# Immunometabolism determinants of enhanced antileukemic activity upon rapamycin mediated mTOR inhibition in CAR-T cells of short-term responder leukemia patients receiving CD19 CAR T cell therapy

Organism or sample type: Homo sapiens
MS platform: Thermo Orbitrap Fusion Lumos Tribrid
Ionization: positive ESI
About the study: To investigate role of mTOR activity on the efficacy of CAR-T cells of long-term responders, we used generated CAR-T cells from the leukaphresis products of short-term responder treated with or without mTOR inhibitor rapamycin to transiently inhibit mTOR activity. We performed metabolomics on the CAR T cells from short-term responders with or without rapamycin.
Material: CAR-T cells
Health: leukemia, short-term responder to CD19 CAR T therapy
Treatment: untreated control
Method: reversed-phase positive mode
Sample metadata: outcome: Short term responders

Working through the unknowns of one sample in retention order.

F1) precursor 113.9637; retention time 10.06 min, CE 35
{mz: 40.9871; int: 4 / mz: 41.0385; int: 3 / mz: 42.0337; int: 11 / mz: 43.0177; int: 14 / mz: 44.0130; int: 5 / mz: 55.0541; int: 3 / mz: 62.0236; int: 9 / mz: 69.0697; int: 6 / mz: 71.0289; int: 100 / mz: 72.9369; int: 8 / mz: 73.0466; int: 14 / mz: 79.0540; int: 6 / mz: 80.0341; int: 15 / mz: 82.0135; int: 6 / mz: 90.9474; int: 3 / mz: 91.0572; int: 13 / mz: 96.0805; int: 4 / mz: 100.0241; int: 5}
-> Not annotated.

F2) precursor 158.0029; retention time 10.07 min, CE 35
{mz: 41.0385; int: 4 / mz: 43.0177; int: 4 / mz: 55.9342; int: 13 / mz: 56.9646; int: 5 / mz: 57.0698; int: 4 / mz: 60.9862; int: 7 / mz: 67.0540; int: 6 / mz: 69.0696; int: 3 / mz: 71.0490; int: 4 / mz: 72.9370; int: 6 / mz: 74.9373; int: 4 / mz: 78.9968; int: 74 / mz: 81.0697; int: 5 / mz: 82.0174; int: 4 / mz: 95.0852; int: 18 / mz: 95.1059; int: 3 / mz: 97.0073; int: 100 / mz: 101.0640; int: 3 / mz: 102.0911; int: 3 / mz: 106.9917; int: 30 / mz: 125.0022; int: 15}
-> Unknown.

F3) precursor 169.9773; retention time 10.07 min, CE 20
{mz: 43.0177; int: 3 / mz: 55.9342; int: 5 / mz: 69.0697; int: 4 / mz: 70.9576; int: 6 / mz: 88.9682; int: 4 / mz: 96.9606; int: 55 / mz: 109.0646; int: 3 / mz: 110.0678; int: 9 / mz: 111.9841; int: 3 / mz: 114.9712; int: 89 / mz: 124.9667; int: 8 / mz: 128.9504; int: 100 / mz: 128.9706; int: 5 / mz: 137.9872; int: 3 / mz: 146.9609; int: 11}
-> Likely inorganic or metal-containing ion. Confidence 0.80.

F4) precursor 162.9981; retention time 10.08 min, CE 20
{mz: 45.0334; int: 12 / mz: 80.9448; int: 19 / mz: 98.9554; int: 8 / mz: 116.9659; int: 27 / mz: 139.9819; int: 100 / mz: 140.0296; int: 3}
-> Likely inorganic or metal-containing ion. Confidence 0.80.

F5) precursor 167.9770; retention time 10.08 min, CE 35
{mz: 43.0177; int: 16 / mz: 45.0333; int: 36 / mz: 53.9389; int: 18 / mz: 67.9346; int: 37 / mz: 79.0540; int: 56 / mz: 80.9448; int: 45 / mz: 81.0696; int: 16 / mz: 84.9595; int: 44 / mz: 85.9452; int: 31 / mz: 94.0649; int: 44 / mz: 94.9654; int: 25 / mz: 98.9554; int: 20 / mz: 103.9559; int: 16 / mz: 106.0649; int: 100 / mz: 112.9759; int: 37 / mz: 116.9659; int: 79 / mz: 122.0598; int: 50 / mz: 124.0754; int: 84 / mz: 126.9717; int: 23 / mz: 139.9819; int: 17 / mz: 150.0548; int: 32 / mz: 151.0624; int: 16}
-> Likely inorganic or metal-containing ion. This scan alone may not settle the call. Confidence 0.78. The spectrum may be mixed.

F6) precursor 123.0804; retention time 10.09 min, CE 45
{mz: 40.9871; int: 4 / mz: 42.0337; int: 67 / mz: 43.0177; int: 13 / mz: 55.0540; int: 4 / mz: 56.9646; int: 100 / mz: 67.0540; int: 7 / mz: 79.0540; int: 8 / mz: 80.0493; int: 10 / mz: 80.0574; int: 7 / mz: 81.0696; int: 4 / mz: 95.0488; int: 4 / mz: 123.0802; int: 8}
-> Ion formula C8H11O+; adduct and structure open. May be an in-source fragment. Some main peaks are unassigned, so the spectrum may be mixed. The spectrum may be mixed.

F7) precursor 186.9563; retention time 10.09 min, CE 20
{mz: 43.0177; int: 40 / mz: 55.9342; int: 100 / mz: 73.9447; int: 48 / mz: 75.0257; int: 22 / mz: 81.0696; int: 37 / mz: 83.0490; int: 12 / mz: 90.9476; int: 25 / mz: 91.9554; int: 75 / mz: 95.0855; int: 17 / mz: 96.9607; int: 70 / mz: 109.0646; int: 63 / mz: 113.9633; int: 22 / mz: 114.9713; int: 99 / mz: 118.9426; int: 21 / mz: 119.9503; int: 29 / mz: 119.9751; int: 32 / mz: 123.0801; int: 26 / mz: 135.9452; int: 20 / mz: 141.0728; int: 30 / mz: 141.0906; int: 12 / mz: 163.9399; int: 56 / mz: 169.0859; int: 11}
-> Likely inorganic or metal-containing ion. Confidence 0.80.

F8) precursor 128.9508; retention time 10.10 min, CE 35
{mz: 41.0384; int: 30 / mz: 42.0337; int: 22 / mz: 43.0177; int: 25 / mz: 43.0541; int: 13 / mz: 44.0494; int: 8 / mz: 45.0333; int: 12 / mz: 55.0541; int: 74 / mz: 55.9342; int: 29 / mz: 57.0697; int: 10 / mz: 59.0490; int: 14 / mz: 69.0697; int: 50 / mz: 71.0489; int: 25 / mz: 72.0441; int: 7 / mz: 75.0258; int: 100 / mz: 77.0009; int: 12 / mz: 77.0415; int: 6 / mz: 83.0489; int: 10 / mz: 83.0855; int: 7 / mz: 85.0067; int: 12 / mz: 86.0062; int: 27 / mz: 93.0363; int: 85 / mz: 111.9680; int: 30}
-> Not annotated.
